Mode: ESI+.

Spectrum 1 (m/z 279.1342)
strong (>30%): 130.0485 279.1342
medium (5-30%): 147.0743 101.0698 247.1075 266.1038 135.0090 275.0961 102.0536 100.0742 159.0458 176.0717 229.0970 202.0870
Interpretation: Ranked ion formulas (unconfirmed): C11H23N2O4S+, score 0.56. The first would be C11H22N2O4S as [M+H]+. Assuming C11H23N2O4S+: fragment formulas: 202.0870 C9H16NO2S+, 176.0717 C7H14NO2S+, 159.0458 C7H11O2S+, 147.0743 C5H11N2O3+, 135.0090 C4H7O3S+, 130.0485 C5H8NO3+, 102.0536 C4H8NO2+, 101.0698 C4H9N2O+, 100.0742 C5H10NO+. Losses from the precursor: CH4O to 247.1075. Elutes at 14.5 min. CE 20.

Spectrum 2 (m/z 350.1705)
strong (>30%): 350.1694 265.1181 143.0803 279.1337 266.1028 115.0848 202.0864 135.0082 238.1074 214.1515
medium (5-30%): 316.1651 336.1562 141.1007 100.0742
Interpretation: Small ions: 143.0803 C6H11N2O2+, 115.0848 C5H11N2O+. Elutes at 14.4 min. CE 26.

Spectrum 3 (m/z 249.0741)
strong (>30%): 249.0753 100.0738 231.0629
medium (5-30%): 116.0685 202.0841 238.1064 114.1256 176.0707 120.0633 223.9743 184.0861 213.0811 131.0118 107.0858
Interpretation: Losses from the precursor: H2O to 231.0629. Elutes at 14.5 min. CE 17.

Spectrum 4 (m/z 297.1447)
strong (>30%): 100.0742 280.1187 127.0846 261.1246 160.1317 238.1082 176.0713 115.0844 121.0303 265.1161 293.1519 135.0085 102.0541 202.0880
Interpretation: Losses from the precursor: NH3 to 280.1187, 2 H2O to 261.1246. Small ions: 102.0541 C4H8NO2+. Elutes at 14.3 min. CE 21.

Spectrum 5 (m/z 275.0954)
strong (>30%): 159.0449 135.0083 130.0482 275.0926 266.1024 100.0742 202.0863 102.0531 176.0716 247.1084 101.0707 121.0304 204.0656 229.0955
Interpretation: Small ions: 130.0482 C5H8NO3+. Elutes at 14.3 min. CE 20.

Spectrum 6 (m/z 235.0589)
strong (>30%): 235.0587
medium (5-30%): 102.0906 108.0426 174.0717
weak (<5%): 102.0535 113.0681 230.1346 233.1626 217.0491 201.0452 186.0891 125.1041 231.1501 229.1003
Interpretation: Losses from the precursor: H2O to 217.0491. Small ions: 102.0906 C5H12NO+, 102.0535 C4H8NO2+. Elutes at 14.5 min. CE 16.

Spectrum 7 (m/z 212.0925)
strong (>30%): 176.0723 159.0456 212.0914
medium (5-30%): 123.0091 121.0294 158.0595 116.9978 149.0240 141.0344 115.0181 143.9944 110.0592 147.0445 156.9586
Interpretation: Ranked ion formulas (unconfirmed): C7H18NO4S+, score 0.29. Losses from the precursor: 2 H2O to 176.0723, C3H9NO2 to 121.0294. Elutes at 14.3 min. CE 14.5.

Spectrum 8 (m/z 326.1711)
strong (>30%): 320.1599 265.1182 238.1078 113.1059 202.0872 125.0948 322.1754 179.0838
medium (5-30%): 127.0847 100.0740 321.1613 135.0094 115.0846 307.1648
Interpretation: Small ions: 113.1059 C6H13N2+. Elutes at 14.4 min. CE 24.

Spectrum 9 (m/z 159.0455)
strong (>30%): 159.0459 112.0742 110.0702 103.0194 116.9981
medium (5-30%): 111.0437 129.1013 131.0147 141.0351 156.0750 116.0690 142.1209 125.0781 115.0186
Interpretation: Losses from the precursor: H2O to 141.0351, C2H4 to 131.0147, C3H6 to 116.9981. Small ions: 111.0437 C6H7O2+, 110.0702 C5H8N3+. Possible markers: 110.0702 (histidine immonium). Elutes at 14.5 min. CE 10.

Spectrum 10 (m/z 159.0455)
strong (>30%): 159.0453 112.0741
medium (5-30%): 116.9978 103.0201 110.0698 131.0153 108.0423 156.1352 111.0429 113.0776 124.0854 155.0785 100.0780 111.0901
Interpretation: Losses from the precursor: C2H4 to 131.0153, C3H6 to 116.9978, CH4S to 111.0429. Small ions: 110.0698 C5H8N3+. Possible markers: 110.0698 (histidine immonium). Elutes at 14.3 min. CE 10.

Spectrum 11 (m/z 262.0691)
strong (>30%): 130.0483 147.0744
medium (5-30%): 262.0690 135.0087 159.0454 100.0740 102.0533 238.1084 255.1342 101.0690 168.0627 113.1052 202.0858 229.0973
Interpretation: Small ions: 147.0744 C5H11N2O3+, 130.0483 C5H8NO3+. Elutes at 14.5 min. CE 18.5.

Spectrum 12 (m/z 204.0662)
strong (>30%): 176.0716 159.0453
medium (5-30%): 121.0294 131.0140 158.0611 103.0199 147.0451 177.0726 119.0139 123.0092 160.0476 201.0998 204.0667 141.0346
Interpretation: Losses from the precursor: CO to 176.0716, CH3NO to 159.0453, CH2O2 to 158.0611. Elutes at 14.4 min. CE 14.

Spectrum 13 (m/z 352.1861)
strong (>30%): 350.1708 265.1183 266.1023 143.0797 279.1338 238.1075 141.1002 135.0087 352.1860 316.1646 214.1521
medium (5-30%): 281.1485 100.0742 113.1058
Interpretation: Losses from the precursor: 2 H2O to 316.1646. Small ions: 143.0797 C6H11N2O2+, 113.1058 C6H13N2+. Elutes at 14.4 min. CE 26.

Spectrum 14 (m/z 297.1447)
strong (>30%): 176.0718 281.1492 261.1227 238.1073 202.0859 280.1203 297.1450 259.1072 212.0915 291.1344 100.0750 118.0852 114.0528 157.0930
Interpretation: Losses from the precursor: 2 H2O to 261.1227. Small ions: 118.0852 C5H12NO2+, 100.0750 C5H10NO+. Elutes at 14.5 min. CE 21.

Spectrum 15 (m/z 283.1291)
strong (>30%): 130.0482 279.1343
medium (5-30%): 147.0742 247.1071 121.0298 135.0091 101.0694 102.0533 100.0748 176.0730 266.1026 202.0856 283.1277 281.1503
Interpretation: Ion C10H23N2O5S+, likely [M+H]+ of C10H22N2O5S; structure open. A better scan would help confirm this. Elutes at 14.6 min. CE 20.
Fragment ions: 283.1277: C10H23N2O5S+ (precursor) | 266.1026: C10H20NO5S+ (NH3 lost) | 176.0730: C7H14NO2S+ | 135.0091: C4H7O3S+ | 130.0482: C5H8NO3+ | 102.0533: C4H8NO2+ | 101.0694: C4H9N2O+ | 100.0748: C5H10NO+

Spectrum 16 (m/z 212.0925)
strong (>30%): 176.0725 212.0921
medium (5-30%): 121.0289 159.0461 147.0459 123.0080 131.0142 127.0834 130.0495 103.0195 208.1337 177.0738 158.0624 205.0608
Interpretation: Ranked ion formulas (unconfirmed): C7H18NO4S+, score 0.39. Losses from the precursor: 2 H2O to 176.0725, C3H9NO2 to 121.0289. Small ions: 130.0495 C5H8NO3+. Elutes at 14.6 min. CE 14.5.

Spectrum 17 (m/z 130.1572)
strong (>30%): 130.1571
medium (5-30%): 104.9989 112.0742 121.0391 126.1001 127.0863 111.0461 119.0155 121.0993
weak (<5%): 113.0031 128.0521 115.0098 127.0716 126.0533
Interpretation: No annotation. Elutes at 14.4 min. CE 8.

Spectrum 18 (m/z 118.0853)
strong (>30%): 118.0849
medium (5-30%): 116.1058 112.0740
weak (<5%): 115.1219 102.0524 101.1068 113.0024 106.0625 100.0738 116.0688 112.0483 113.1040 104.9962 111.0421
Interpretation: Ion formula C5H12NO2+; adduct and structure open. A better scan would help confirm this. Elutes at 14.3 min. CE 7.

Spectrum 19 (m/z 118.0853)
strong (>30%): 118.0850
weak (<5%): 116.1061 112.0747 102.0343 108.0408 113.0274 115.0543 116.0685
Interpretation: Ion formula probably C5H12NO2+. Elutes at 14.5 min. CE 7.

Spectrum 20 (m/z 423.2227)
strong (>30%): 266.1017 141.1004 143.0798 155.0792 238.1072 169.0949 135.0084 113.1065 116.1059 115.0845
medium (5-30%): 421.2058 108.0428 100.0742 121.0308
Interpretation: Small ions: 143.0798 C6H11N2O2+, 113.1065 C6H13N2+. Elutes at 14.4 min. CE 31.

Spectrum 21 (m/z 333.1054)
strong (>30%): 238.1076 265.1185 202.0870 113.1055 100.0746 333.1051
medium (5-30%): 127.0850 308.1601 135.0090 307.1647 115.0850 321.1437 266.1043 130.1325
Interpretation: Small ions: 130.1325 C6H16N3+, 115.0850 C5H11N2O+, 113.1055 C6H13N2+. Elutes at 14.7 min. CE 24.

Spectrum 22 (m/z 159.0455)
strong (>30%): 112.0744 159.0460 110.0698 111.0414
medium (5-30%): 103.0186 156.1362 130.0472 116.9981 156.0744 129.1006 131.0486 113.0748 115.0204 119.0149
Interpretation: Losses from the precursor: C3H6 to 116.9981, CH4S to 111.0414. Small ions: 110.0698 C5H8N3+. Possible markers: 110.0698 (histidine immonium). Elutes at 14.7 min. CE 10.

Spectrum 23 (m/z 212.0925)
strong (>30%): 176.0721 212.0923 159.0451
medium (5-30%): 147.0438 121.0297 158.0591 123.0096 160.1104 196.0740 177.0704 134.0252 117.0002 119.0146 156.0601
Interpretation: Losses from the precursor: 2 H2O to 176.0721, C3H9NO2 to 121.0297. Elutes at 14.5 min. CE 14.5.

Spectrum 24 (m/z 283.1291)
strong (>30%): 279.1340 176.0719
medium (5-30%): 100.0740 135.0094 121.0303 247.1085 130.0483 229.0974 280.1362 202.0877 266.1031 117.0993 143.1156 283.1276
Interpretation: Likely metal adduct ion. Elutes at 14.3 min. CE 20.

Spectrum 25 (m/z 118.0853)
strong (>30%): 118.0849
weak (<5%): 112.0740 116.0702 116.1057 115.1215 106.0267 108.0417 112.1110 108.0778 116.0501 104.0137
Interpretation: Ion formula probably C5H12NO2+. Elutes at 14.6 min. CE 7.

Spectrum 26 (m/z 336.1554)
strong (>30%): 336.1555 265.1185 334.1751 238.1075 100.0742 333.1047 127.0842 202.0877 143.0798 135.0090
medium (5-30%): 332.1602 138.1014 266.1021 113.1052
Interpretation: Small ions: 143.0798 C6H11N2O2+. Elutes at 14.4 min. CE 24.

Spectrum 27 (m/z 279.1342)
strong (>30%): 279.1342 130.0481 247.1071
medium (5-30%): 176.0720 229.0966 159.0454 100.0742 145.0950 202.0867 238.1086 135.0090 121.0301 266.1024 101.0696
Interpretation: Losses from the precursor: CH4O to 247.1071. Small ions: 145.0950 C6H13N2O2+, 130.0481 C5H8NO3+, 101.0696 C4H9N2O+. Elutes at 14.3 min. CE 20.

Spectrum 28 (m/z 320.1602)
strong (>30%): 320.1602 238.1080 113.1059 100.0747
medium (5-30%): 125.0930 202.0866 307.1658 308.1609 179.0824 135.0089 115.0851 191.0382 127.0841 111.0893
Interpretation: Small ions: 115.0851 C5H11N2O+, 113.1059 C6H13N2+. Elutes at 14.6 min. CE 23.

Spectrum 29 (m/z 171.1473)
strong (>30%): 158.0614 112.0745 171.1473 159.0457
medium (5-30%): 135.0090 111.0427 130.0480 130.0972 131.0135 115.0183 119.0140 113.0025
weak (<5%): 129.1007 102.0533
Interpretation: Losses from the precursor: C3H9N to 112.0745. Elutes at 14.5 min. CE 11.

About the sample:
Organism or sample type: Homo sapiens
MS platform: Agilent 6550 QTOF
Method: HILIC positive mode
Material: follicular fluid
This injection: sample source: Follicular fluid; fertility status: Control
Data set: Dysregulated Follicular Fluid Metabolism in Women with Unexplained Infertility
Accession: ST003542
